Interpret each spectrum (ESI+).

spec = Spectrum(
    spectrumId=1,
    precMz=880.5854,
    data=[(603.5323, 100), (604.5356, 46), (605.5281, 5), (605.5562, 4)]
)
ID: Tentative composition C45H87NO13P+. A better scan would help confirm this. RT = 250 s Collision energy 20.
Peak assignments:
- 605.5562 C39H73O4+

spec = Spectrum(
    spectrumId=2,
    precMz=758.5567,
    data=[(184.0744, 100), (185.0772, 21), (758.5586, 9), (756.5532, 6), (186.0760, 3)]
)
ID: Likely the lipid PC 34:3 (C42H78NO8P, [M+H]+). What was isolated is the M+2 isotope of that ion. RT = 244 s Collision energy 20.

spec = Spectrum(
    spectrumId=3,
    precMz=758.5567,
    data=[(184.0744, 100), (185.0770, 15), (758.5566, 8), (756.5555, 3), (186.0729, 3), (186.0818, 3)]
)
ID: Likely the lipid PC 34:3 (C42H78NO8P, [M+H]+). What was isolated is the M+2 isotope of that ion. RT = 243 s Collision energy 20.

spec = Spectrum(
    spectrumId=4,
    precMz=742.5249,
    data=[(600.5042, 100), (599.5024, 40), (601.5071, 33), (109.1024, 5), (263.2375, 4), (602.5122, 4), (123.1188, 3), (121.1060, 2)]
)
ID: Likely the lipid PE 36:4 (C41H74NO8P, [M+H]+). What was isolated is the M+2 isotope of that ion. RT = 251 s Collision energy 20.

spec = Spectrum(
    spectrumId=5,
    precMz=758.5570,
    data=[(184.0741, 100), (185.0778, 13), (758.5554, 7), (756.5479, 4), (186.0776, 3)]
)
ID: Likely the lipid PC 34:3 (C42H78NO8P, [M+H]+). What was isolated is the M+2 isotope of that ion. RT = 242 s Collision energy 20.

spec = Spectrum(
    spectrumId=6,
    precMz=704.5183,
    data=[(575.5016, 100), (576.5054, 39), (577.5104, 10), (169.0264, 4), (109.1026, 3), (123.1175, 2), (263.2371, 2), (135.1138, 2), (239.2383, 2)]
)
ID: Tentatively CCCCCC=CCC=CCCCCCCCC(=O)OC(COC(=O)CCCCCCCCCCCCCCC)COP(=O)(O)OC or a related isomer (C38H71O8P, [M+NH4]+). Class: Glycerophospholipids. RT = 246 s Collision energy 20.
Structure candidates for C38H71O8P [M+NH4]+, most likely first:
- CCCCCC=CCC=CCCCCCCCC(=O)OC(COC(=O)CCCCCCCCCCCCCCC)COP(=O)(O)OC (0.51)
- CCCCCC=CCC=CCCCCCCCC(=O)OCC(COP(=O)(O)OC)OC(=O)CCCCCCCCCCCCCCC (in silico) (0.05)
- CCCCCCC=CCC=CCCCCCCCC(=O)OC(COC(=O)CCCCCCCCCCCCCC)COP(=O)(O)OC (0.03)
- something else (0.41)
Peak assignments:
- 169.0264 C4H10O5P+

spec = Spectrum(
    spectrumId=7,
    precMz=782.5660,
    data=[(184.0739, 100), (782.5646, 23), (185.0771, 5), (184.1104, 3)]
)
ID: Ion C44H81NO8P+, likely [M+H]+ of C44H80NO8P; structure open. Class: Glycerophospholipids. RT = 246 s Collision energy 20.
Peak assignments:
- 184.0739 C5H15NO4P+
- 782.5646 precursor

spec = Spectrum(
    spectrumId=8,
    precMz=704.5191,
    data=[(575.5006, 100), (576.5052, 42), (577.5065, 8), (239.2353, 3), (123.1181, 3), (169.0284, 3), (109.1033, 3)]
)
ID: Tentatively CCCCCC=CCC=CCCCCCCCC(=O)OC(COC(=O)CCCCCCCCCCCCCCC)COP(=O)(O)OC or a related isomer (C38H71O8P, [M+NH4]+). Class: Glycerophospholipids. RT = 250 s Collision energy 20.
Structure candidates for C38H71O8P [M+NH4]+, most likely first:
- CCCCCC=CCC=CCCCCCCCC(=O)OC(COC(=O)CCCCCCCCCCCCCCC)COP(=O)(O)OC (0.51)
- CCCCCC=CCC=CCCCCCCCC(=O)OCC(COP(=O)(O)OC)OC(=O)CCCCCCCCCCCCCCC (in silico) (0.05)
- CCCCCCC=CCC=CCCCCCCCC(=O)OC(COC(=O)CCCCCCCCCCCCCC)COP(=O)(O)OC (0.03)
- something else (0.41)

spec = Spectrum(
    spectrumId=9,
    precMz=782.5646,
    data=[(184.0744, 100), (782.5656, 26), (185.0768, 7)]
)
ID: Ion C44H81NO8P+, likely [M+H]+ of C44H80NO8P; structure open. Class: Glycerophospholipids. RT = 250 s Collision energy 20.
Peak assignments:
- 184.0744 C5H15NO4P+
- 782.5656 precursor

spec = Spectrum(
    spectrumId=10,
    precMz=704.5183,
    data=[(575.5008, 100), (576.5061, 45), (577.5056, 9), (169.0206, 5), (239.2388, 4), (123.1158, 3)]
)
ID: Tentatively CCCCCC=CCC=CCCCCCCCC(=O)OC(COC(=O)CCCCCCCCCCCCCCC)COP(=O)(O)OC or a related isomer (C38H71O8P, [M+NH4]+). Class: Glycerophospholipids. RT = 245 s Collision energy 20.
Structure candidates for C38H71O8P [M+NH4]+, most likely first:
- CCCCCC=CCC=CCCCCCCCC(=O)OC(COC(=O)CCCCCCCCCCCCCCC)COP(=O)(O)OC (0.51)
- CCCCCC=CCC=CCCCCCCCC(=O)OCC(COP(=O)(O)OC)OC(=O)CCCCCCCCCCCCCCC (in silico) (0.05)
- CCCCCCC=CCC=CCCCCCCCC(=O)OC(COC(=O)CCCCCCCCCCCCCC)COP(=O)(O)OC (0.03)
- something else (0.41)

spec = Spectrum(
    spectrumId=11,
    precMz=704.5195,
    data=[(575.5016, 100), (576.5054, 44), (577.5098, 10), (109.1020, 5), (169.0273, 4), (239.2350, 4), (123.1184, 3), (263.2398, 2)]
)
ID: Tentatively CCCCCC=CCC=CCCCCCCCC(=O)OC(COC(=O)CCCCCCCCCCCCCCC)COP(=O)(O)OC or a related isomer (C38H71O8P, [M+NH4]+). Class: Glycerophospholipids. RT = 248 s Collision energy 20.
Structure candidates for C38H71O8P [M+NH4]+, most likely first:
- CCCCCC=CCC=CCCCCCCCC(=O)OC(COC(=O)CCCCCCCCCCCCCCC)COP(=O)(O)OC (0.51)
- CCCCCC=CCC=CCCCCCCCC(=O)OCC(COP(=O)(O)OC)OC(=O)CCCCCCCCCCCCCCC (in silico) (0.05)
- CCCCCCC=CCC=CCCCCCCCC(=O)OC(COC(=O)CCCCCCCCCCCCCC)COP(=O)(O)OC (0.03)
- something else (0.41)
Peak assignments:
- 109.1020 C8H13+
- 169.0273 C4H10O5P+

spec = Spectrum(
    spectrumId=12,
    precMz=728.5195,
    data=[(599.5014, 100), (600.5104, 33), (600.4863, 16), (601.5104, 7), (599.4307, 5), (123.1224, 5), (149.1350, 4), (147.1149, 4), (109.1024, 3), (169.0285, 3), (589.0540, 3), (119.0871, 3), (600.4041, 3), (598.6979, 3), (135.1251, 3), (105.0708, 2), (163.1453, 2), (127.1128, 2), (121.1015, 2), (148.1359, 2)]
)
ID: Tentative composition C40H75NO8P+. RT = 242 s Collision energy 20.
Peak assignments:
- 600.5104 C35H71NO4P+ loss of C5H4O4

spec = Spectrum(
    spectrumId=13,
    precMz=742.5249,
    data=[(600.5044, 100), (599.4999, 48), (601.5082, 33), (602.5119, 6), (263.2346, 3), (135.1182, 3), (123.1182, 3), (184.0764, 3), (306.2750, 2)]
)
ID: Likely the lipid PE 36:4 (C41H74NO8P, [M+H]+). What was isolated is the M+2 isotope of that ion. RT = 250 s Collision energy 20.

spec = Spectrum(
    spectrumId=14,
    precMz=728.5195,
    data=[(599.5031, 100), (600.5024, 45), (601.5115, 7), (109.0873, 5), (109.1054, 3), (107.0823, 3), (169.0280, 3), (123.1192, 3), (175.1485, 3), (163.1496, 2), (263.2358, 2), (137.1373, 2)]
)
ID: Tentative composition C40H75NO8P+. RT = 241 s Collision energy 20.
Peak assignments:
- 600.5024 C38H66NO4+ loss of C2H9O4P

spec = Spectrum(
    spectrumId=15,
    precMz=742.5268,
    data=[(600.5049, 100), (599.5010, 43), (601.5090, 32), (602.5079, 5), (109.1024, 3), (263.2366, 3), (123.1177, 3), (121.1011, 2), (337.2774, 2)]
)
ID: Likely the lipid PE 36:4 (C41H74NO8P, [M+H]+). What was isolated is the M+2 isotope of that ion. RT = 249 s Collision energy 20.

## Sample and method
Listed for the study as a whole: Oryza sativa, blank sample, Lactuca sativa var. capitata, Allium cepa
MS platform: Waters Xevo G2 Q-Tof
Sample metadata: tissue: seed; strain: B01167; biomaterial provider: National BioResource Project; organism: Glycine soja
Data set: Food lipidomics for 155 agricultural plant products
